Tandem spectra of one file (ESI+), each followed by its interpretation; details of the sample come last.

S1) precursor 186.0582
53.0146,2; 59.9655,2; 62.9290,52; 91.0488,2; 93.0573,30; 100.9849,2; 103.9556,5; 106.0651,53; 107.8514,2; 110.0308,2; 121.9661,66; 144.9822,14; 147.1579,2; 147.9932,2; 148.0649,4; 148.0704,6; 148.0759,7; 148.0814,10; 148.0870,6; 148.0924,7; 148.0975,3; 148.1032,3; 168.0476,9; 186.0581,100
Reads as metal adduct ion. RT 17.5 min.

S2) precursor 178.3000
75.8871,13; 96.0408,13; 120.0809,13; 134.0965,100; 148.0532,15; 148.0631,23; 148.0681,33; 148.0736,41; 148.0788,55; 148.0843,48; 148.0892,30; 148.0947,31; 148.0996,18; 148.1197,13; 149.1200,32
Unassigned. RT 17.5 min.

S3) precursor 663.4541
88.9454,7; 150.8722,9; 185.2216,7; 223.7722,7; 239.1663,7; 266.8471,8; 327.0784,57 C18H16O4P+; 383.1408,28 C22H24O4P+; 439.2036,36 C26H32O4P+; 495.2662,100 C30H40O4P+; 551.3288,62 C34H48O4P+; 607.3914,99 C38H56O4P+ loss of C4H8; 663.4540,83 C42H64O4P+ (precursor)
Likely Tris(2,4-di-tert-butylphenyl)phosphate, CC(C)(C)c1ccc(OP(=O)(Oc2ccc(C(C)(C)C)cc2C(C)(C)C)Oc2ccc(C(C)(C)C)cc2C(C)(C)C)c(C(C)(C)C)c1 (C42H63O4P, [M+H]+). RT 17.5 min.
Chance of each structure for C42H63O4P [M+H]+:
- Tris(2,4-di-tert-butylphenyl)phosphate, CC(C)(C)c1ccc(OP(=O)(Oc2ccc(C(C)(C)C)cc2C(C)(C)C)Oc2ccc(C(C)(C)C)cc2C(C)(C)C)c(C(C)(C)C)c1: 0.76
- tris(3,5-ditert-butylphenyl) phosphate, CC(C)(C)c1cc(OP(=O)(Oc2cc(C(C)(C)C)cc(C(C)(C)C)c2)Oc2cc(C(C)(C)C)cc(C(C)(C)C)c2)cc(C(C)(C)C)c1: 0.04
- something else: 0.20

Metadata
Species: Escherichia coli
Instrument: Orbitrap Fusion Lumos
Preparation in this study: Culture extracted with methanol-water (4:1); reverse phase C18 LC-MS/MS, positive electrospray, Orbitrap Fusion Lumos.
Run details: bile acid set: conjugated (TG); extract: methanol-water (4:1); material: bacterial culture; treatment: untreated; strain: BL21(DE3); genotype: expressing Bifidobacterium bile salt hydrolase; method: C18 reverse phase, positive ESI, Orbitrap Fusion Lumos
Data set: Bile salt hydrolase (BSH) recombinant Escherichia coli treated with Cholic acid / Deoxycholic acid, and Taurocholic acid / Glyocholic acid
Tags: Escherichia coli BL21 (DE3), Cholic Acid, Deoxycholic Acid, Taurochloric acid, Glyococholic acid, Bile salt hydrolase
